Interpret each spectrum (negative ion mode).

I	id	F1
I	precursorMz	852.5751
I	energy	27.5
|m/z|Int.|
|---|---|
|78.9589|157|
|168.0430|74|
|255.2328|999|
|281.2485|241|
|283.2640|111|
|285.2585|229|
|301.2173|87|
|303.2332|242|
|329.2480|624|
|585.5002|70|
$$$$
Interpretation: Tentatively the lipid PC 38:5 (C46H82NO8P, [M+HCOO]-).
Peaks:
- 585.5002: C35H70O4P-
- 329.2480: C22H33O2-
- 303.2332: C20H31O2-
- 301.2173: C20H29O2-
- 285.2585: C21H33-
- 283.2640: C18H35O2-
- 281.2485: C18H33O2-
- 255.2328: C16H31O2-
- 168.0430: C4H11NO4P-
- 78.9589: O3P-

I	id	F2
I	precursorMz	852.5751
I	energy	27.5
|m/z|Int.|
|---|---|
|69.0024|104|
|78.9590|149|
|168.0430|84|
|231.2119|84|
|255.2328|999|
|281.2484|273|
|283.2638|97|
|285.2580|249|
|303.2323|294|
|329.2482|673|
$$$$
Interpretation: Tentatively the lipid PC 38:5 (C46H82NO8P, [M+HCOO]-).
Peaks:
- 329.2482: C22H33O2-
- 303.2323: C20H31O2-
- 285.2580: C21H33-
- 283.2638: C18H35O2-
- 281.2484: C18H33O2-
- 255.2328: C16H31O2-
- 231.2119: C17H27-
- 168.0430: C4H11NO4P-
- 78.9590: O3P-

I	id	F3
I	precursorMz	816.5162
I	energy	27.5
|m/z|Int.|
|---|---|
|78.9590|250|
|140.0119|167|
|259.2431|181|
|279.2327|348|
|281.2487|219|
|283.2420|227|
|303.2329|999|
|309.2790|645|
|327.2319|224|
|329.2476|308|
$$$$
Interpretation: Tentatively the lipid PE O-38:6 (C43H76NO7P, [M-H+HCOONa]-). This ion alone may not settle the call.
Peaks:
- 329.2476: C22H33O2-
- 327.2319: C22H31O2-
- 309.2790: C20H37O2-
- 303.2329: C20H31O2-
- 283.2420: C21H31-
- 281.2487: C18H33O2-
- 279.2327: C18H31O2-
- 259.2431: C19H31-
- 78.9590: O3P-
